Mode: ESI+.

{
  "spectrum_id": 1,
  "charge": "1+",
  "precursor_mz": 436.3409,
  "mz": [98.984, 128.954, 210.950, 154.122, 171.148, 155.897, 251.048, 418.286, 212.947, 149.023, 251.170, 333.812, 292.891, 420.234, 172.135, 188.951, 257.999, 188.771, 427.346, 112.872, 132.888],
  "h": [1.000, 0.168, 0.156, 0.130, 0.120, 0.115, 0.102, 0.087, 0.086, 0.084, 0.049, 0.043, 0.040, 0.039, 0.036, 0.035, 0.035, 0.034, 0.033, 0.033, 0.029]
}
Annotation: Tentative composition C26H46NO4+. This scan alone may not settle the call. Much of the strong signal is not assigned to this ion. RT = 30.5 min

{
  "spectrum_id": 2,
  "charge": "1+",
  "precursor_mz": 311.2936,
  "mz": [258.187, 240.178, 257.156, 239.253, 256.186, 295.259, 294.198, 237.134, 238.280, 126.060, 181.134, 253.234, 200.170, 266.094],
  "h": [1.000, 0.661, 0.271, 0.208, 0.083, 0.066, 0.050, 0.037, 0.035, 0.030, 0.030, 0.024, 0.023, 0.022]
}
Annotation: Tentative composition C20H39O2+. Much of the strong signal is not assigned to this ion. RT = 31.2 min

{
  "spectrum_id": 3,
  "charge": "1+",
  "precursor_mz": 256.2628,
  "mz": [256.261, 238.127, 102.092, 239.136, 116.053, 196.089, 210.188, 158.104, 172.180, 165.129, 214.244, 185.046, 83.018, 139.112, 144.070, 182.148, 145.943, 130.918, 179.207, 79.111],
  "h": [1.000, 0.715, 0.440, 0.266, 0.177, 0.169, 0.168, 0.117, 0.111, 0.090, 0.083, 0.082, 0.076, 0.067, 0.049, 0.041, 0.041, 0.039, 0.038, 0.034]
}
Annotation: By mass alone: 102.092 C5H12NO+. RT = 31.2 min

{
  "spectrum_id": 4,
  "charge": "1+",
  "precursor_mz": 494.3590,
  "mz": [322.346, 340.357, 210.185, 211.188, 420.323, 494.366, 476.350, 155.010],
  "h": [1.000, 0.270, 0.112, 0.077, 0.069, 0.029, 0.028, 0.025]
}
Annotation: Likely the lipid LPE O-20:1 (C25H52NO6P, [M+H]+). (p = 0.90). RT = 31.4 min.
Peak assignments: 210.185 C13H24NO+; 322.346 C22H44N+; 340.357 C22H46NO+; 420.323 C22H47NO4P+ (C3H6O2 lost)

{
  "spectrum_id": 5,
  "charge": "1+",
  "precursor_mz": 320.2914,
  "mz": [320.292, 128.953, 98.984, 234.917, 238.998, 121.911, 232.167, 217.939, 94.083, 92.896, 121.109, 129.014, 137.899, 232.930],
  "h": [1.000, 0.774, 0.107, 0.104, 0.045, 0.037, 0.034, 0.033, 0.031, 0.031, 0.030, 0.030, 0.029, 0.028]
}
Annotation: Tentative composition C19H39NNaO+. This scan alone may not settle the call. RT = 32.1 min

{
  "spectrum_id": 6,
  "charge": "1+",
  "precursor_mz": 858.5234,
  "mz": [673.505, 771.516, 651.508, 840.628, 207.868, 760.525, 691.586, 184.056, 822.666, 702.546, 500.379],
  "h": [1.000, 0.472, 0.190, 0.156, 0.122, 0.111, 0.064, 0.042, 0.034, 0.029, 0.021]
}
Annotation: Ion C46H78NNaO10P+, likely [M+Na]+ of C46H78NO10P; structure open. This scan alone may not settle the call. (p = 0.88). RT = 32.1 min

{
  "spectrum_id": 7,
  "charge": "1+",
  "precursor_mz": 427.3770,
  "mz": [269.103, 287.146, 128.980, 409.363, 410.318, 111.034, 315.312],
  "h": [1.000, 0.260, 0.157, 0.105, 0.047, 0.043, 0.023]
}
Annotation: The ion is C26H51O4+. This scan alone may not settle the call. Much of the strong signal is not assigned to this ion. RT = 32.1 min

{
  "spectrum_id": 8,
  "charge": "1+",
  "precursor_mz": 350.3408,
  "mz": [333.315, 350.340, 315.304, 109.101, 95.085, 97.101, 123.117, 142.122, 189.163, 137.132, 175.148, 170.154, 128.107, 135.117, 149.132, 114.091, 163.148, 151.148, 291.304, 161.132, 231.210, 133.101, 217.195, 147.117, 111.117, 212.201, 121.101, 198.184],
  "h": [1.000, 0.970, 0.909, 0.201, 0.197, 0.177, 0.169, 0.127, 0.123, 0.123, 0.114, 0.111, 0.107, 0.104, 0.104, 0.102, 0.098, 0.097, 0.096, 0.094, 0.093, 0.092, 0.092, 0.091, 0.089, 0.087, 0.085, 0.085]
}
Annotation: Tentatively the lipid FA 23:2 amide (C23H43NO, [M+H]+). (p = 0.74). RT = 32.8 min.
Peak assignments: 95.085 C7H11+; 97.101 C7H13+; 109.101 C8H13+; 111.117 C8H15+; 114.091 C6H12NO+; 121.101 C9H13+; 123.117 C9H15+; 128.107 C7H14NO+; 133.101 C10H13+; 135.117 C10H15+; 137.132 C10H17+; 142.122 C8H16NO+; 147.117 C11H15+; 149.132 C11H17+; 151.148 C11H19+; 161.132 C12H17+; 163.148 C12H19+; 170.154 C10H20NO+; 175.148 C13H19+; 189.163 C14H21+; 198.184 C12H24NO+; 212.201 C13H26NO+; 291.304 C21H39+ (C2H5NO lost); 315.304 C23H39+ (H2O + NH3 lost); 333.315 C23H41O+ (NH3 lost); 350.340 C23H44NO+ (precursor)

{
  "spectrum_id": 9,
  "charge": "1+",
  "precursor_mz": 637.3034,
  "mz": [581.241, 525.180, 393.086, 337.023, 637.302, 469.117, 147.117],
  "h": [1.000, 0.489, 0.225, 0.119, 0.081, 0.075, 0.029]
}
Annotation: Mass differences fit C4H8 to 581.241. Formula candidates: C29H49O15+ 0.78. If right, neutral C29H48O15, [M+H]+. Assuming C29H49O15+: assigned ions: 581.241 C25H41O15+, 525.180 C21H33O15+, 469.117 C17H25O15+, 393.086 C11H21O15+, 337.023 C7H13O15+. RT = 32.9 min

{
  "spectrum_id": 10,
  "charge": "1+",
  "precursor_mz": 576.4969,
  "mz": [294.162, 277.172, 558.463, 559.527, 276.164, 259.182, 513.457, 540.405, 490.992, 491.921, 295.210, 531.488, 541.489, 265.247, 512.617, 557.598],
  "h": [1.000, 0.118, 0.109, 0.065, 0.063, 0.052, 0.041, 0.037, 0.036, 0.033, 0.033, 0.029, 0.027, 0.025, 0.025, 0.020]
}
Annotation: Tentative composition C36H66NO4+. This scan alone may not settle the call. RT = 33.1 min

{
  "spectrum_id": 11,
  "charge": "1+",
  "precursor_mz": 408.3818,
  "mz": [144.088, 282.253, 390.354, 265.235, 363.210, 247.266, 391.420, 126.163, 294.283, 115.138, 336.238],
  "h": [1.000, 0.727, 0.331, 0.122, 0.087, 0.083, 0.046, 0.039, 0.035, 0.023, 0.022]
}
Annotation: The ion is C26H50NO2+. This scan alone may not settle the call. Much of the strong signal is not assigned to this ion. RT = 33.5 min

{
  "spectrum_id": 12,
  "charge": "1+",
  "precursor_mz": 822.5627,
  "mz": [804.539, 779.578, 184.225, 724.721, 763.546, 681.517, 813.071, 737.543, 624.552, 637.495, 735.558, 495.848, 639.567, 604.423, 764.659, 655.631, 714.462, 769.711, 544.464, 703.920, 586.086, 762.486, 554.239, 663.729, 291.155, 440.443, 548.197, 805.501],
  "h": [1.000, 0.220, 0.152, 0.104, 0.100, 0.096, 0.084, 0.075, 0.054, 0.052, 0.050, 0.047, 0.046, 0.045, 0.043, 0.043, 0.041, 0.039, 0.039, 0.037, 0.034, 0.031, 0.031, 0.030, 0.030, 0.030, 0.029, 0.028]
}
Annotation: Tentative composition C46H81NO9P+. This scan alone may not settle the call. Much of the strong signal is not assigned to this ion. RT = 33.7 min

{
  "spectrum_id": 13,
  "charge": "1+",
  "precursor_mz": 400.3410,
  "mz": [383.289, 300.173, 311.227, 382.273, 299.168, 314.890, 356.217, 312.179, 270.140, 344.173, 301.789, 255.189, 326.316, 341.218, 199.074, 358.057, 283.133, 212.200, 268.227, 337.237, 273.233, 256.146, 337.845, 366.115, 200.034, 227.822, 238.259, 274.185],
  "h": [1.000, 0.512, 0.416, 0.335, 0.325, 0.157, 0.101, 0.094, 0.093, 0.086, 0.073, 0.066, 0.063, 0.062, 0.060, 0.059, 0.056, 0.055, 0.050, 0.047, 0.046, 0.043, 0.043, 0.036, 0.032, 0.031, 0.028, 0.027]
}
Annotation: Tentative composition C23H46NO4+. Much of the strong signal is not assigned to this ion. RT = 34.2 min

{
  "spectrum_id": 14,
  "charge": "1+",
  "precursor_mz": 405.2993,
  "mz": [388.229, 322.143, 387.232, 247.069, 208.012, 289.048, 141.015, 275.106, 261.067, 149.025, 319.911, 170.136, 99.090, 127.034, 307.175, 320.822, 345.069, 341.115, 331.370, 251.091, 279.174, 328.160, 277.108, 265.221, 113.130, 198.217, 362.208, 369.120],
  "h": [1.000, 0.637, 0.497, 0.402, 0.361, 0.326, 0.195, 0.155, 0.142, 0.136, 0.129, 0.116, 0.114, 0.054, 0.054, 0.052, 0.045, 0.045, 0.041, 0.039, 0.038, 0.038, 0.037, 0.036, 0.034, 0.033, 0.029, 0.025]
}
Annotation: Tentative composition C25H41O4+. This scan alone may not settle the call. Much of the strong signal is not assigned to this ion. RT = 34.3 min

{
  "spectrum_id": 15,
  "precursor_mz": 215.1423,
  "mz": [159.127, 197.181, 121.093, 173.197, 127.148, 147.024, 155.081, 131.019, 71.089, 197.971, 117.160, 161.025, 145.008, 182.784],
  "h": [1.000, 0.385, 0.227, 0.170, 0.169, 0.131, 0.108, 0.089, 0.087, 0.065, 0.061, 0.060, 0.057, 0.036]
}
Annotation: By mass alone: 127.148 C9H19+. RT = 35.4 min

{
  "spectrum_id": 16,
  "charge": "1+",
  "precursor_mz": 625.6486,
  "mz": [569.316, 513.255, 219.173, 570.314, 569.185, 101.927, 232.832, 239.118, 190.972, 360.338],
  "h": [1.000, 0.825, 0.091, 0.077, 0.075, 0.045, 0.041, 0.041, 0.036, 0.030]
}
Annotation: Tentative composition C40H83N2O2+. The selected precursor is its M+2 isotope peak. RT = 35.9 min

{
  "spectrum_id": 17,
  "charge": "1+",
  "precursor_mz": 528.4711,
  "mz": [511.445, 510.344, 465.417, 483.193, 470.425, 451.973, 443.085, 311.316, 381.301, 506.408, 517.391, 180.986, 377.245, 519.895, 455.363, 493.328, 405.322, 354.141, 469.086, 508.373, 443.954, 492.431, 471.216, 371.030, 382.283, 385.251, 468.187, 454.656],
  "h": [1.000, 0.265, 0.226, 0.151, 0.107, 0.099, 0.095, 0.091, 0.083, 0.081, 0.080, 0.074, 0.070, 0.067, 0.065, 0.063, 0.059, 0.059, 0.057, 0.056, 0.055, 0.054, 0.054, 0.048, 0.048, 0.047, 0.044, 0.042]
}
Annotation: Mass differences fit NH3 to 511.445. Formula candidates: C30H62N3O4+ 0.18. RT = 36.6 min

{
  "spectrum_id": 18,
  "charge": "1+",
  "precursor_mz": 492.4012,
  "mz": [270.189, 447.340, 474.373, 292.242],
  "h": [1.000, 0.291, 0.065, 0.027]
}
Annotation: Tentative composition C28H55NNaO4+. This ion alone may not settle the call. RT = 36.6 min

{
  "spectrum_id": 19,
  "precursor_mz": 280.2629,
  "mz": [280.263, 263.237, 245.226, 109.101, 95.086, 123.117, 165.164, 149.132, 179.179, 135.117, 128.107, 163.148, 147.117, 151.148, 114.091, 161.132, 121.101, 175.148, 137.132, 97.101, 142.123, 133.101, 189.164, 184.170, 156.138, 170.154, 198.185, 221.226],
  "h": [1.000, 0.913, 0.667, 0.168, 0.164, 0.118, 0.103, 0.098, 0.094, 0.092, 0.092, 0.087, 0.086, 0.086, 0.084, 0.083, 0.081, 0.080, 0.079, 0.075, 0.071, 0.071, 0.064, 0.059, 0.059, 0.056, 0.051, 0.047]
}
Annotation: Likely the lipid FA 18:2 amide (C18H33NO, [M+H]+). (p = 0.72). RT = 37.4 min.
Peak assignments: 95.086 C7H11+; 97.101 C7H13+; 109.101 C8H13+; 114.091 C6H12NO+; 121.101 C9H13+; 123.117 C9H15+; 128.107 C7H14NO+; 133.101 C10H13+; 135.117 C10H15+; 137.132 C10H17+; 142.123 C8H16NO+; 147.117 C11H15+; 149.132 C11H17+; 151.148 C11H19+; 156.138 C9H18NO+; 163.148 C12H19+; 165.164 C12H21+; 170.154 C10H20NO+; 179.179 C13H23+; 184.170 C11H22NO+ (C7H12 lost); 198.185 C12H24NO+ (C6H10 lost); 221.226 C16H29+ (C2H5NO lost); 245.226 C18H29+ (H2O + NH3 lost); 263.237 C18H31O+ (NH3 lost); 280.263 C18H34NO+ (precursor)

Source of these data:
Source: Mus musculus
MS platform: LTQ Orbitrap Velos
Study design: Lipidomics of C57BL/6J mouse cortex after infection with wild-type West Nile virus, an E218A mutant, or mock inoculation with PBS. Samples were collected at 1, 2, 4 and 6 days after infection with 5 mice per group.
Treatment: wild-type West Nile virus
Extract: MPLEx chloroform/methanol, lipid phase
Time: 6 days
Method: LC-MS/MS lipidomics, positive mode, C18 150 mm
Strain: C57BL/6J
Material: brain cortex
Data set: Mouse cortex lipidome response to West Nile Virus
Keywords: omics, lipidomics, WNV
